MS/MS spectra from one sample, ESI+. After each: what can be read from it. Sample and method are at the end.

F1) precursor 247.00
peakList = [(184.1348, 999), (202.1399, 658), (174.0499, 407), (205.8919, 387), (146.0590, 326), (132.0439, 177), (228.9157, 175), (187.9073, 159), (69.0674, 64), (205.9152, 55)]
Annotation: Likely inorganic or metal-containing ion. This scan alone may not settle the call. Retention 6.3 min.

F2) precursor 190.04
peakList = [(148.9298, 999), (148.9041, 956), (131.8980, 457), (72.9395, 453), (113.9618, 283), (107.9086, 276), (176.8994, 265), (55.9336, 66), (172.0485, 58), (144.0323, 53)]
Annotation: Likely inorganic or metal-containing ion. Retention 6.3 min.

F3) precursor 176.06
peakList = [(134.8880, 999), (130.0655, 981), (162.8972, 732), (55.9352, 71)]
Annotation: Likely inorganic or metal-containing ion. This scan alone may not settle the call. The spectrum may be mixed. Retention 6.3 min.

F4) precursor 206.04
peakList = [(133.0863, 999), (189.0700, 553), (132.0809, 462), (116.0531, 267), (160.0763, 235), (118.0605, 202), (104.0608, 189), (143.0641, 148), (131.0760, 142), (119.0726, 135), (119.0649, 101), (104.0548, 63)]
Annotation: No annotation. Retention 6.3 min.

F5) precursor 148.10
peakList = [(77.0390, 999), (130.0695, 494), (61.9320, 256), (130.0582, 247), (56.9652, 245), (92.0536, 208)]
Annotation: Likely inorganic or metal-containing ion. This scan alone may not settle the call. Retention 6.3 min.

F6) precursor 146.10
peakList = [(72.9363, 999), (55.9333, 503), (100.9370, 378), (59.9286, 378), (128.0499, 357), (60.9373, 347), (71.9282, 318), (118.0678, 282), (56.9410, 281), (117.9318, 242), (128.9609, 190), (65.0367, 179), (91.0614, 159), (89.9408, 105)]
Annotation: Likely inorganic or metal-containing ion. Retention 6.4 min.

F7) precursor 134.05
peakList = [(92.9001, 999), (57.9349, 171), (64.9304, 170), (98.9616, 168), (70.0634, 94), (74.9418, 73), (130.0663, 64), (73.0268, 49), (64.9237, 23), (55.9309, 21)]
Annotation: Likely inorganic or metal-containing ion. This scan alone may not settle the call. Retention 6.3 min.

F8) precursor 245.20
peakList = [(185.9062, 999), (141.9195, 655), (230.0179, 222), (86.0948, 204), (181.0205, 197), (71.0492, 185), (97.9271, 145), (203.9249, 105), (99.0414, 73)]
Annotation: Likely inorganic or metal-containing ion. This scan alone may not settle the call. Retention 6.3 min.

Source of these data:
Species: Mus musculus
Instrument: ABI Sciex 5600 TripleTOF
Preparation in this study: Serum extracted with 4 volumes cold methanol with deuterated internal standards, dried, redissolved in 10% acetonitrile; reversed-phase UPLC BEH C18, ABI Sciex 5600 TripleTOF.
Sample metadata: material: serum; genotype: wild type; treatment: untreated control; chromatography: Reversed phase; ACQUITY UPLC BEH C18 (100 x 2.1mm,1.7um)
Title: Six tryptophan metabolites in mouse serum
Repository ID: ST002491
